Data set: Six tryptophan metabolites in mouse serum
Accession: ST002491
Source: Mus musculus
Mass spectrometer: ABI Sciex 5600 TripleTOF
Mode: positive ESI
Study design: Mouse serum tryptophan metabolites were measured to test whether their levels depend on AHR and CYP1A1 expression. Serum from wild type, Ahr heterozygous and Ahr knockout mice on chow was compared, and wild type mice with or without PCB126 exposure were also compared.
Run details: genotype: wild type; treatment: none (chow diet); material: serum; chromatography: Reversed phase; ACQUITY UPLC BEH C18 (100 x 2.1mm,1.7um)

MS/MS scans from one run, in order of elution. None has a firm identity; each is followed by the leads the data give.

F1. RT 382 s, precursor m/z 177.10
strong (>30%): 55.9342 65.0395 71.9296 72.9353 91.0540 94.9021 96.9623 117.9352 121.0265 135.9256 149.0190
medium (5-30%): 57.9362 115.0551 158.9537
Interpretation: Reads as inorganic or metal-containing ion. This scan alone may not settle the call.

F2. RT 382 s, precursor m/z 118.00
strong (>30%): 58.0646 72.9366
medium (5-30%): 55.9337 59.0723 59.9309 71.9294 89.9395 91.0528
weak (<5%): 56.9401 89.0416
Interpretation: Reads as inorganic or metal-containing ion.

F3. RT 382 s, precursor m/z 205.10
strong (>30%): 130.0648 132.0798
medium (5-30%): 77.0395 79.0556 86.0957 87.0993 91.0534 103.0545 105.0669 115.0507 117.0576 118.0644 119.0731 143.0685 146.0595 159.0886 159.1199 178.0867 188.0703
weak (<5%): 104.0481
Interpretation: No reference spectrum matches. No formula scored well. Small ions: 103.0545 C8H7+.

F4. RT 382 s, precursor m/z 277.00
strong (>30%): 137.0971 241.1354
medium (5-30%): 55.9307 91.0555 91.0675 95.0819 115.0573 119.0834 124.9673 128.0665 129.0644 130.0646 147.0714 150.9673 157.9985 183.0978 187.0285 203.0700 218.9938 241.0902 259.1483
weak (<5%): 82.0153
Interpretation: Reads as inorganic or metal-containing ion. This scan alone may not settle the call.

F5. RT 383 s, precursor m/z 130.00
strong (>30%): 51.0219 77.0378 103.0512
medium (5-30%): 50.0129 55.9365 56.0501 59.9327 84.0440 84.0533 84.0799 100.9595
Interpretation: Reads as inorganic or metal-containing ion. This scan alone may not settle the call.

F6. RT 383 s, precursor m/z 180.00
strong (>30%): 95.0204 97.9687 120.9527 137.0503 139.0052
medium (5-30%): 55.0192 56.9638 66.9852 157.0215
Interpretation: Likely calcium adduct ion: CaC6H8N2S+.

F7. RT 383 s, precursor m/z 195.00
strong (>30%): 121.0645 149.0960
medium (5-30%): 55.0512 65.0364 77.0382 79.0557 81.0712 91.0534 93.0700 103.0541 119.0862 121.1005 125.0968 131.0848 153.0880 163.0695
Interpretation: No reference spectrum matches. No formula scored well.

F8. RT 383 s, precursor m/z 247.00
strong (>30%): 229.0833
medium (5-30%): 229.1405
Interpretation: Reads as inorganic or metal-containing ion. This scan alone may not settle the call.

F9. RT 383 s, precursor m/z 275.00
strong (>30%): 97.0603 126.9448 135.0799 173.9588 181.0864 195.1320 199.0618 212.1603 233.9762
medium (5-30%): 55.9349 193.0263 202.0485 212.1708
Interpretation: Reads as inorganic or metal-containing ion. This scan alone may not settle the call.

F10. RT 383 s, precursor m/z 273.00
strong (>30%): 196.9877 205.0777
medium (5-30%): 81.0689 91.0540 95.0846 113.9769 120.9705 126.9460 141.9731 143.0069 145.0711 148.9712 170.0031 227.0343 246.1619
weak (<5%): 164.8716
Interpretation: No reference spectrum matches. No formula scored well.

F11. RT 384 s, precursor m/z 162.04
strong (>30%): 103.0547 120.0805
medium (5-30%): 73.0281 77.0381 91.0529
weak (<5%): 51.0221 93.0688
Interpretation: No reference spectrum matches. No formula scored well. Small ions: 73.0281 C3H5O2+.

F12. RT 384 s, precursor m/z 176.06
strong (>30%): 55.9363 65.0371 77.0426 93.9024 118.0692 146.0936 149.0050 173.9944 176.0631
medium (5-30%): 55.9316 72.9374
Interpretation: Reads as inorganic or metal-containing ion. This scan alone may not settle the call.

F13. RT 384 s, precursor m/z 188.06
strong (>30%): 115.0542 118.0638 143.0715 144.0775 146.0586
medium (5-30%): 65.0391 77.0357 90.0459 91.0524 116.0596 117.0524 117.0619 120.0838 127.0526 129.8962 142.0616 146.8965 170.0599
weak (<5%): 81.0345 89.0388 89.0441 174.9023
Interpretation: Reads as inorganic or metal-containing ion. This scan alone may not settle the call.

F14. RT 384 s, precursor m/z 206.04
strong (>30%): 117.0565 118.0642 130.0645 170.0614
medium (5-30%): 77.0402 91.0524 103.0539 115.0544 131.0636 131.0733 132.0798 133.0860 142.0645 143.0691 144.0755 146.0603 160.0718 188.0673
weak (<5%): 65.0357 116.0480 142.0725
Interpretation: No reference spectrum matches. No formula scored well. Small ions: 115.0544 C9H7+.

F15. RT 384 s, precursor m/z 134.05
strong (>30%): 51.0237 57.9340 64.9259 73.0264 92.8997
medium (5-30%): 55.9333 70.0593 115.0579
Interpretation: Reads as inorganic or metal-containing ion. This scan alone may not settle the call.

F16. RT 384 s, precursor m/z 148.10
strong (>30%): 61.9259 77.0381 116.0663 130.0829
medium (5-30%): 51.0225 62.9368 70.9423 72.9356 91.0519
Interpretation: Reads as inorganic or metal-containing ion. This scan alone may not settle the call.
